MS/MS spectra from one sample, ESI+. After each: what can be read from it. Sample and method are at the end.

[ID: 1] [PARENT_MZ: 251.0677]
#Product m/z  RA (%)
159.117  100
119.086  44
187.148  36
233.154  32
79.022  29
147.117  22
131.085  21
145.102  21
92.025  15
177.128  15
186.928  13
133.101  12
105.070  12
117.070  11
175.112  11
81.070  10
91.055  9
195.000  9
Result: Small ions: 131.085 C10H11+, 117.070 C9H9+, 105.070 C8H9+, 81.070 C6H9+.

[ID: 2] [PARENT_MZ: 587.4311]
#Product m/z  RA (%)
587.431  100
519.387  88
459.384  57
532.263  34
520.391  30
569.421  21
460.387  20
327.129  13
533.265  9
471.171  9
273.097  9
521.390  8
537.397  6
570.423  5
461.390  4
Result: Ion formula probably C36H59O6+. This scan alone may not settle the call.

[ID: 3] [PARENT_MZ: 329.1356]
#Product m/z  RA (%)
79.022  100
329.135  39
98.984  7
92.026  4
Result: Composition C17H22NaO5+; not identified further. This ion alone may not settle the call. Much of the strong signal is not assigned to this ion.

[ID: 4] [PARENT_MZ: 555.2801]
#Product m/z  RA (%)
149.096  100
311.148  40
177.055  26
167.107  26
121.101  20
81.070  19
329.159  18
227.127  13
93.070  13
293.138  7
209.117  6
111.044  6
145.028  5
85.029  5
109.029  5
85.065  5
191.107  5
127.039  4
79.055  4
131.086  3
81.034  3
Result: C28H43O11+; most likely C28H42O11 as [M+H]+. No structure assigned. Class: Saccharolipids.
Structure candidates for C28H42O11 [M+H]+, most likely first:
- CC(C)(O)C1CC=C(C(=O)OCC2OC(OCCC=CCC3C(=O)CCC3CC(=O)O)C(O)C(O)C2O)CC1 (30%)
- not listed (70%)
Peak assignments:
- 329.159 C16H25O7+
- 311.148 C16H23O6+
- 293.138 C16H21O5+
- 227.127 C12H19O4+
- 209.117 C12H17O3+
- 191.107 C12H15O2+
- 177.055 C10H9O3+
- 167.107 C10H15O2+
- 149.096 C10H13O+
- 145.028 C9H5O2+
- 121.101 C9H13+
- 111.044 C6H7O2+
- 109.029 C6H5O2+
- 93.070 C7H9+
- 85.065 C5H9O+
- 85.029 C4H5O2+
- 81.070 C6H9+

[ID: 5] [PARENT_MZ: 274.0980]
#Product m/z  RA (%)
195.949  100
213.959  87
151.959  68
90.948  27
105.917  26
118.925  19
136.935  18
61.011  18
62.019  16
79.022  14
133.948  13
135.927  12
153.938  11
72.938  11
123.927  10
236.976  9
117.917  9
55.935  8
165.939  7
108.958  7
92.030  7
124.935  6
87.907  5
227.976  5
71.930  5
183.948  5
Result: Likely inorganic or metal-containing ion.

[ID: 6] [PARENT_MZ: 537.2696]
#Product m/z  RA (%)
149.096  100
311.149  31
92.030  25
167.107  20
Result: Ion formula probably C28H41O10+. This ion alone may not settle the call.
Peak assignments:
- 311.149 C16H23O6+
- 167.107 C10H15O2+
- 149.096 C10H13O+

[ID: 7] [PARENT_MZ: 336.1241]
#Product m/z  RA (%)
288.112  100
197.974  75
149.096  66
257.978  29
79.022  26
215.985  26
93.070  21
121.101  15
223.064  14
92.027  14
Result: Small ions: 149.096 C10H13O+, 121.101 C9H13+, 93.070 C7H9+.

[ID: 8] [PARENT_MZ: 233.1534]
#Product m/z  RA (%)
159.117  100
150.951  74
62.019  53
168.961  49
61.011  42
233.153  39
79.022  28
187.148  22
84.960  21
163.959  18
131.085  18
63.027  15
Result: Ion formula probably C15H21O2+. Much of the strong signal is not assigned to this ion.

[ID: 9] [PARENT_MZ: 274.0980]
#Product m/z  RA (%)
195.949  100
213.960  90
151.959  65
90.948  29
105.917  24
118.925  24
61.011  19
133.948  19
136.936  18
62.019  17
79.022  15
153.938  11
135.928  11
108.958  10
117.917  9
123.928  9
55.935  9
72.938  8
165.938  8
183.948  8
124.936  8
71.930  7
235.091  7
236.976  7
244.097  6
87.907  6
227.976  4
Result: Likely inorganic or metal-containing ion.

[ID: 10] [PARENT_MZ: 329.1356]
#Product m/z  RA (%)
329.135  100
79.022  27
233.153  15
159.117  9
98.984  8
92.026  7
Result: C17H22NaO5+; most likely C17H22O5 as [M+Na]+. No structure assigned. Class: Prenol lipids. This ion alone may not settle the call.
Peak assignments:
- 329.135 precursor
- 233.153 C15H21O2+ (loss of C2HNaO3)
- 159.117 C12H15+ (loss of C5H7NaO5)
- 92.026 C6H4O+•

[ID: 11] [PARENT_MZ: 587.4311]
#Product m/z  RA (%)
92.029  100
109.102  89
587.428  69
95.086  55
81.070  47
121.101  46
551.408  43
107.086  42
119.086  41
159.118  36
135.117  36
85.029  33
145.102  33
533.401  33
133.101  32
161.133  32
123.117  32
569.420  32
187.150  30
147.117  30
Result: Ion formula probably C36H59O6+.
Peak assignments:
- 587.428 precursor
- 569.420 C36H57O5+ (loss of H2O)
- 551.408 C36H55O4+ (loss of 2 H2O)
- 533.401 C36H53O3+ (loss of 3 H2O)
- 161.133 C12H17+
- 159.118 C12H15+
- 147.117 C11H15+
- 145.102 C11H13+
- 135.117 C10H15+
- 133.101 C10H13+
- 123.117 C9H15+
- 121.101 C9H13+
- 119.086 C9H11+
- 109.102 C8H13+
- 107.086 C8H11+
- 95.086 C7H11+
- 85.029 C4H5O2+
- 81.070 C6H9+

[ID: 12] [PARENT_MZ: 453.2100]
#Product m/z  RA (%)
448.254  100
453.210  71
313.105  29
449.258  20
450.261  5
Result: Composition C21H34NaO9+; not identified further. This ion alone may not settle the call. Much of the strong signal is not assigned to this ion.

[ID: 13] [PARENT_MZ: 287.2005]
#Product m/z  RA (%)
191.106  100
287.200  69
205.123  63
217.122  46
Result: C19H27O2+; most likely C19H26O2 as [M+H]+. No structure assigned. Class: Prenol lipids.
Peak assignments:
- 287.200 precursor
- 217.122 C14H17O2+ (loss of C5H10)
- 205.123 C13H17O2+ (loss of C6H10)
- 191.106 C12H15O2+ (loss of C7H12)

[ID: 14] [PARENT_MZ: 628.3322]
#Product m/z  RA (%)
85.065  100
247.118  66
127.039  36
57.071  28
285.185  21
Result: C31H50NO12+; most likely C31H46O12 as [M+NH4]+. No structure assigned.
Structure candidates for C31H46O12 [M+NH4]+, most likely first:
- 3',4'-Didesulfo-4-carboxyatractyloside, C=C1C2CCC3C4(C)CC(OC5OC(CO)C(O)C(O)C5OC(=O)CC(C)C)CC(C(=O)O)(C(=O)O)C4CCC3(C2)C1O (43%)
- not listed (57%)
Peak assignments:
- 285.185 C19H25O2+
- 247.118 C11H19O6+
- 127.039 C6H7O3+
- 85.065 C5H9O+
- 57.071 C4H9+

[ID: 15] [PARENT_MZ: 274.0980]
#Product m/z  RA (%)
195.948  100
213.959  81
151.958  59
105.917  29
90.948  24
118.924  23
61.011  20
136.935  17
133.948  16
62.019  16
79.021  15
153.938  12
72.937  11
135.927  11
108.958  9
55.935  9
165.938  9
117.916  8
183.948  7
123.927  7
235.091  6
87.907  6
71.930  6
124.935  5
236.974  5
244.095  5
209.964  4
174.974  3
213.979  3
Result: Likely inorganic or metal-containing ion.
